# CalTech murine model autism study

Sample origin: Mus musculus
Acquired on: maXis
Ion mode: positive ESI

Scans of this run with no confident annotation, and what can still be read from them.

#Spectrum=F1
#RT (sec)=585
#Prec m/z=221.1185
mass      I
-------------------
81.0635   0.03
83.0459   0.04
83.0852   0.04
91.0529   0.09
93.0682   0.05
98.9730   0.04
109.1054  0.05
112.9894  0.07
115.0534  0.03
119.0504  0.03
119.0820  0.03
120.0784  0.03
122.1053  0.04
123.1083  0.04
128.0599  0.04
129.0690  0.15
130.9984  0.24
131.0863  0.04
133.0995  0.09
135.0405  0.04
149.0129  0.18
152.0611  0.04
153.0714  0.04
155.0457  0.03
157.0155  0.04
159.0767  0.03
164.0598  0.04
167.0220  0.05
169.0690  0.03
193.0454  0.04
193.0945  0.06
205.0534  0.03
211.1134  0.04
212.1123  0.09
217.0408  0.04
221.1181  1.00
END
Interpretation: Low-mass fragments fit 83.0852 C6H11+.

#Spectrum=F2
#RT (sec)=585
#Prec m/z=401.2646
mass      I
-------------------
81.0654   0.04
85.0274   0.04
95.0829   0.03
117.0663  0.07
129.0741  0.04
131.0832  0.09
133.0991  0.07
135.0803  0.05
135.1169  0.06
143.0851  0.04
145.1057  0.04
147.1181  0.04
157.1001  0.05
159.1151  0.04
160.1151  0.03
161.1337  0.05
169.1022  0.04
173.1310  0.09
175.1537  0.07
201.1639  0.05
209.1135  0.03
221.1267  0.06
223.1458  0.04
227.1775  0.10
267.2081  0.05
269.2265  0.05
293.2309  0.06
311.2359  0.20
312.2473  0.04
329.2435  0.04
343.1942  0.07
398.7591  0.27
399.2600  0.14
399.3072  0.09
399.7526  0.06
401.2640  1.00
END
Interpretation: The ion is C23H38NaO4+. Another ion of the same compound would help confirm this. Confidence 0.96.
Peak formulas, by exact mass: 85.0274: C4H5O2+; 135.0803: C9H11O+; 135.1169: C10H15+; 143.0851: C11H11+; 157.1001: C12H13+; 159.1151: C12H15+; 173.1310: C13H17+; 201.1639: C15H21+; 209.1135: C10H18NaO3+ (loss of C13H20O); 227.1775: C17H23+ (loss of C6H15NaO4); 269.2265: C20H29+ (loss of C3H9NaO4); 311.2359: C22H31O+ (loss of CH7NaO3); 401.2640: precursor

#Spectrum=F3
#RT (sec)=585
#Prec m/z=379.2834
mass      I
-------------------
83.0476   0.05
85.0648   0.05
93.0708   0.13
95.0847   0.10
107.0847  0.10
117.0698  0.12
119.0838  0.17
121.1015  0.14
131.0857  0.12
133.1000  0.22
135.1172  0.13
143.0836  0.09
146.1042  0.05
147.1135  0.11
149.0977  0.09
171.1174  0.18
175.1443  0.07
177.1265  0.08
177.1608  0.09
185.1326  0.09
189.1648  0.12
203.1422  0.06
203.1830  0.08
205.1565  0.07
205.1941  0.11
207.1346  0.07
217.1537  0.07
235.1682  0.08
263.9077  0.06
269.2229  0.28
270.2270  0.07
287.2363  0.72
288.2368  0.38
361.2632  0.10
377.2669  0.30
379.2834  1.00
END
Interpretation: C23H39O4+; most likely C23H38O4 as [M+H]+. No structure assigned. Confidence 0.94.
Peak formulas, by exact mass: 83.0476: C5H7O+; 85.0648: C5H9O+; 95.0847: C7H11+; 107.0847: C8H11+; 117.0698: C9H9+; 119.0838: C9H11+; 121.1015: C9H13+; 131.0857: C10H11+; 133.1000: C10H13+; 135.1172: C10H15+; 143.0836: C11H11+; 177.1265: C12H17O+; 185.1326: C14H17+ (loss of C9H22O4); 203.1422: C14H19O+ (loss of C9H20O3); 205.1565: C14H21O+ (loss of C9H18O3); 205.1941: C15H25+ (loss of C8H14O4); 235.1682: C15H23O2+ (loss of C8H16O2); 269.2229: C20H29+ (loss of C3H10O4); 287.2363: C20H31O+ (loss of C3H8O3); 379.2834: precursor

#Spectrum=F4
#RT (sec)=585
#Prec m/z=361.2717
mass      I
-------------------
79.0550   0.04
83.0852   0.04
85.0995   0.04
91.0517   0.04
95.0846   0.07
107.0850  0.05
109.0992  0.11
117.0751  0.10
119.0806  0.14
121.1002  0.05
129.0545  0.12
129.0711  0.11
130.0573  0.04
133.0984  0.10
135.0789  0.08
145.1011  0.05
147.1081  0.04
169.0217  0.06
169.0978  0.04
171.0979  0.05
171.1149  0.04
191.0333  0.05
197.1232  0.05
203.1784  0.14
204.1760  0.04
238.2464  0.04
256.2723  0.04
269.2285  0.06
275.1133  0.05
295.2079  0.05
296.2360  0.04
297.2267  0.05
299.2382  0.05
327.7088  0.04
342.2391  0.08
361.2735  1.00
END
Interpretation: C23H37O3+; most likely C23H36O3 as [M+H]+. No structure assigned.

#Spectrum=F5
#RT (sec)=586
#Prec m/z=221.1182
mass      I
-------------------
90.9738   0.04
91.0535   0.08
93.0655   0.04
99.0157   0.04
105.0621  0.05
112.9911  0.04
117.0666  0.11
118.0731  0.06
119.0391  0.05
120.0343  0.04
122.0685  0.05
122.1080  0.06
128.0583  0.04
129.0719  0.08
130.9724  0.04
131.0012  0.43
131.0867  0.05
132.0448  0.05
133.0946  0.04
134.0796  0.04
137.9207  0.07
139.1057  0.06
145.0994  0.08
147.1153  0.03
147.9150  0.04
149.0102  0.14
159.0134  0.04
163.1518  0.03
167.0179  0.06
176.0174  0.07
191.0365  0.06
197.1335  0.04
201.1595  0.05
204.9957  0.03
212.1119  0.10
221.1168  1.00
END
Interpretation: Ion formula probably C13H17O3+. May be an in-source fragment.

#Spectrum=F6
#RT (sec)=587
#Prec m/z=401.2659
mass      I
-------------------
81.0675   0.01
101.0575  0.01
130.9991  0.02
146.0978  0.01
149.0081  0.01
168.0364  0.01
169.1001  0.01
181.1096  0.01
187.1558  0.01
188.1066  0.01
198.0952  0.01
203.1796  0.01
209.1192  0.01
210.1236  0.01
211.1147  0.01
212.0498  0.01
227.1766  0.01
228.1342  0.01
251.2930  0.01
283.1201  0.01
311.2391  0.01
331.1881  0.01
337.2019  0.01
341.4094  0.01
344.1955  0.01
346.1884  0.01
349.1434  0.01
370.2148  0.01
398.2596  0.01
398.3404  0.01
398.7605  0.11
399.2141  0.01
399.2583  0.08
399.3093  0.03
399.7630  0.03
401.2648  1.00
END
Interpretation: The ion is C23H38NaO4+. Another ion of the same compound would help confirm this.

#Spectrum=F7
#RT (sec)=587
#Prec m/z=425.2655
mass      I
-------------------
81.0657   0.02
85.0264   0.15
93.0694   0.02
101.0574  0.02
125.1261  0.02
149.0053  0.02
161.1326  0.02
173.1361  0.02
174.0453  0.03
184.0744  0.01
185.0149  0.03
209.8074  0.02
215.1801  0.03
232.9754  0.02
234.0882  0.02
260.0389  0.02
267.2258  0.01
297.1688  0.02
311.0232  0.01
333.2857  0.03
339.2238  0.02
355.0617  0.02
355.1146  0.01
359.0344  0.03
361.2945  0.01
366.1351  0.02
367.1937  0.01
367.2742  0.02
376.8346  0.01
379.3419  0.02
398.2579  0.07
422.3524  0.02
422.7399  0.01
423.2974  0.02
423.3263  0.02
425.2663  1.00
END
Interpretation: Ion formula probably C25H38NaO4+. Another ion of the same compound would help confirm this.

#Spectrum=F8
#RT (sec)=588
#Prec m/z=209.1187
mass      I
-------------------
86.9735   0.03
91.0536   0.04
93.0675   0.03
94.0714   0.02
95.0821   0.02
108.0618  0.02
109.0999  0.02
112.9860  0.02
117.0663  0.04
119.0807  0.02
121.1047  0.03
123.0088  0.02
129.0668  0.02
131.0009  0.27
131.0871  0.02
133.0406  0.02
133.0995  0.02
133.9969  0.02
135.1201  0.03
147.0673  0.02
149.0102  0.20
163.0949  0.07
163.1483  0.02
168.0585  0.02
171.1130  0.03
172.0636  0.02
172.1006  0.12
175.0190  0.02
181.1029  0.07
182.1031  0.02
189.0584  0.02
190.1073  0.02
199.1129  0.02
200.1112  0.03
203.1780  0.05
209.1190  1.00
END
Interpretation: No confident match or formula.

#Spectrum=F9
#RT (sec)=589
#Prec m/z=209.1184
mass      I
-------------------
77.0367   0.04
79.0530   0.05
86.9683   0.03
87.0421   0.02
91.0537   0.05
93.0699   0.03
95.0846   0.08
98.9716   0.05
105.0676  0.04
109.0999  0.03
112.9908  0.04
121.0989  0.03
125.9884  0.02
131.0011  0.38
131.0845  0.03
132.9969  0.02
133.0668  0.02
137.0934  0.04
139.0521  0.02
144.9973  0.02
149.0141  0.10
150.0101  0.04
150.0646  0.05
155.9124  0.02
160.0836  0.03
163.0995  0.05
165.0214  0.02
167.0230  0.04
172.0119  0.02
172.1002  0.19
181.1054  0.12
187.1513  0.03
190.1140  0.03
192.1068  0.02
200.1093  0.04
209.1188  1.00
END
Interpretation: Low-mass fragments fit 131.0845 C10H11+, 93.0699 C7H9+, 91.0537 C7H7+.

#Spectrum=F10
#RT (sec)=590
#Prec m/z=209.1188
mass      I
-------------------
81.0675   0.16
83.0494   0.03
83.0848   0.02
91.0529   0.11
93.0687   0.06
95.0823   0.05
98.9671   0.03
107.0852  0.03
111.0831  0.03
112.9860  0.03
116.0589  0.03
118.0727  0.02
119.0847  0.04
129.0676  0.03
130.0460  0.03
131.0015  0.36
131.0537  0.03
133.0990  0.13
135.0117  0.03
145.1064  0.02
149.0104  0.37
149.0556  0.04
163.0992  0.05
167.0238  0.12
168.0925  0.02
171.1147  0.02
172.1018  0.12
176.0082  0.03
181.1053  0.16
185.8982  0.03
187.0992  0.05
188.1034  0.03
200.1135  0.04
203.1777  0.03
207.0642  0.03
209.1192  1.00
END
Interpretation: Low-mass fragments fit 107.0852 C8H11+, 83.0494 C5H7O+.

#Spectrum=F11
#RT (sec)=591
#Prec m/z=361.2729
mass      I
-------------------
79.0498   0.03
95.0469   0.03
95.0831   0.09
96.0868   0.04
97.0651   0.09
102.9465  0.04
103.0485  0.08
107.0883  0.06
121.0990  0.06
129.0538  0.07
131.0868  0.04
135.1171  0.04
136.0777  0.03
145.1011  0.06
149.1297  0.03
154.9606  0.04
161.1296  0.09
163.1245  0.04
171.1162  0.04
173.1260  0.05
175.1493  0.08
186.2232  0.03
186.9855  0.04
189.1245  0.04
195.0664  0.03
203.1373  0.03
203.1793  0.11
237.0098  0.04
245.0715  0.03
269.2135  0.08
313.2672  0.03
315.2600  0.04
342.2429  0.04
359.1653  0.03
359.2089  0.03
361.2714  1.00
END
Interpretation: Ion formula probably C23H37O3+. May be an in-source fragment.

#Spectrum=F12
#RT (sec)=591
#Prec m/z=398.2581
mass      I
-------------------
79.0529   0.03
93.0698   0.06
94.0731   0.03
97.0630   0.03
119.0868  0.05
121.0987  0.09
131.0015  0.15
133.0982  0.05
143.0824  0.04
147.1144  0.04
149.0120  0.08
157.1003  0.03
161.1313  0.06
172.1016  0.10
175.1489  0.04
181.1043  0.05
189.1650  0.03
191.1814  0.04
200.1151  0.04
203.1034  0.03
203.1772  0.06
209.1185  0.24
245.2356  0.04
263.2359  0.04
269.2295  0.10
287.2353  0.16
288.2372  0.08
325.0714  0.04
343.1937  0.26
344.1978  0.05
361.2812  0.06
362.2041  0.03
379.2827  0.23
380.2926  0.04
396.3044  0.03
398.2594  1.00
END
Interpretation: Low-mass fragments fit 161.1313 C12H17+, 157.1003 C12H13+, 93.0698 C7H9+.

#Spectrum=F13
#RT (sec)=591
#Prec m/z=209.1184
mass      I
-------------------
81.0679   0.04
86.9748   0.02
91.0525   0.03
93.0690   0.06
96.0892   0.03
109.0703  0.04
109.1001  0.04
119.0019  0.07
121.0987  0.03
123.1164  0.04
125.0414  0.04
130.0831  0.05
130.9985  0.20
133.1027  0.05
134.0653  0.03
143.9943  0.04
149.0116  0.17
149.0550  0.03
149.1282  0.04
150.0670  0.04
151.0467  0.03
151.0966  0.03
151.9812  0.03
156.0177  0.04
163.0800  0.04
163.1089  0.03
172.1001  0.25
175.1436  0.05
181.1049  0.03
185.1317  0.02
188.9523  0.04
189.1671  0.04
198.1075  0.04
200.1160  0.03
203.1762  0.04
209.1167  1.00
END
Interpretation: Ion formula probably C12H17O3+. May be an in-source fragment.

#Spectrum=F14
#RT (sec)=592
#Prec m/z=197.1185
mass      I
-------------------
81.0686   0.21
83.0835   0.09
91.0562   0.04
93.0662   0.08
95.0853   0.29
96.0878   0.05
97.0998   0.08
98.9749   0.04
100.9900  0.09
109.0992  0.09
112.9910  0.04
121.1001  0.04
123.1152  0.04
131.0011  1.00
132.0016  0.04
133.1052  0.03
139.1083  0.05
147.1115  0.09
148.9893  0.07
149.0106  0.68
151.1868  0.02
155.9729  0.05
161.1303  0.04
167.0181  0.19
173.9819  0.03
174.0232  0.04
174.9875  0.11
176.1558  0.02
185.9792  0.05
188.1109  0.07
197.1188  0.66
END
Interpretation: Low-mass fragments fit 95.0853 C7H11+.

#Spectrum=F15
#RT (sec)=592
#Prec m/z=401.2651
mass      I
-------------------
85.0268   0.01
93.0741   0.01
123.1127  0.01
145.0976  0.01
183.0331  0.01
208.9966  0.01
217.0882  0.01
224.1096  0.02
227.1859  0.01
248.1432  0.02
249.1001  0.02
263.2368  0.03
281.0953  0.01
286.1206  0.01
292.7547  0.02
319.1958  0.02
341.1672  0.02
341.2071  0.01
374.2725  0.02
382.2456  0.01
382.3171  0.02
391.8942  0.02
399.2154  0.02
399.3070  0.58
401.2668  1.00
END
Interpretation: Ion formula probably C23H38NaO4+. Another ion of the same compound would help confirm this.
